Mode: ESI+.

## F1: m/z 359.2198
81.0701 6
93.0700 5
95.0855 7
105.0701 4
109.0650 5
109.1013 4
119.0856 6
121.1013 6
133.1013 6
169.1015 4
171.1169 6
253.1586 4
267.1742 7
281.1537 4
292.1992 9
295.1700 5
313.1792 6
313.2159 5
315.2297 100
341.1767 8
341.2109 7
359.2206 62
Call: Best ion formula, uncertain: C20H32NaO4+. This ion alone may not settle the call. tR 594 s.
Peak formulas, by exact mass: 81.0701 C6H9+; 93.0700 C7H9+; 95.0855 C7H11+; 105.0701 C8H9+; 109.0650 C7H9O+; 109.1013 C8H13+; 119.0856 C9H11+; 121.1013 C9H13+; 133.1013 C10H13+; 169.1015 C13H13+; 171.1169 C13H15+; 253.1586 C18H21O+; 267.1742 C19H23O+; 315.2297 C19H32NaO2+; 359.2206 precursor

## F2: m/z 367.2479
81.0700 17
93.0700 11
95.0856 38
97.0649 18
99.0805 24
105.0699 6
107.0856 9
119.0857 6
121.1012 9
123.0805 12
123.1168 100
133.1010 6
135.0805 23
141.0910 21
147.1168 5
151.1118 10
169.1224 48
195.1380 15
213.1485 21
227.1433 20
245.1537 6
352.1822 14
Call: C21H35O5+; most likely C21H34O5 as [M+H]+. No structure assigned. tR 597 s.
Peak formulas, by exact mass: 81.0700 C6H9+; 93.0700 C7H9+; 95.0856 C7H11+; 97.0649 C6H9O+; 99.0805 C6H11O+; 105.0699 C8H9+; 107.0856 C8H11+; 119.0857 C9H11+; 121.1012 C9H13+; 123.0805 C8H11O+; 123.1168 C9H15+; 133.1010 C10H13+; 135.0805 C9H11O+; 141.0910 C8H13O2+; 147.1168 C11H15+; 151.1118 C10H15O+; 169.1224 C10H17O2+; 195.1380 C12H19O2+; 213.1485 C12H21O3+

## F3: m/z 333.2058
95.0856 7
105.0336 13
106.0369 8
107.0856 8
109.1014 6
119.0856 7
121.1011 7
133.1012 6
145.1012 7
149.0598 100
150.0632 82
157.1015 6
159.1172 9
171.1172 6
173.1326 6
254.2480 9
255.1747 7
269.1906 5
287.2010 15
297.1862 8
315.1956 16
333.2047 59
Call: C20H29O4+; most likely C20H28O4 as [M+H]+. No structure assigned. tR 597 s.
Peak formulas, by exact mass: 95.0856 C7H11+; 105.0336 C7H5O+; 107.0856 C8H11+; 109.1014 C8H13+; 119.0856 C9H11+; 121.1011 C9H13+; 133.1012 C10H13+; 145.1012 C11H13+; 149.0598 C9H9O2+; 157.1015 C12H13+; 159.1172 C12H15+; 171.1172 C13H15+; 173.1326 C13H17+; 255.1747 C18H23O+; 269.1906 C19H25O+; 287.2010 C19H27O2+; 315.1956 C20H27O3+; 333.2047 precursor

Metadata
Source given for the study: environmental samples
MS platform: Q Exactive
Extract: solid phase extraction (PPL), methanol
Method: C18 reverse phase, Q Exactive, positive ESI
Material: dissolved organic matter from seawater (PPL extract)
Title: Lab ETNP 2017 and 2018
Repository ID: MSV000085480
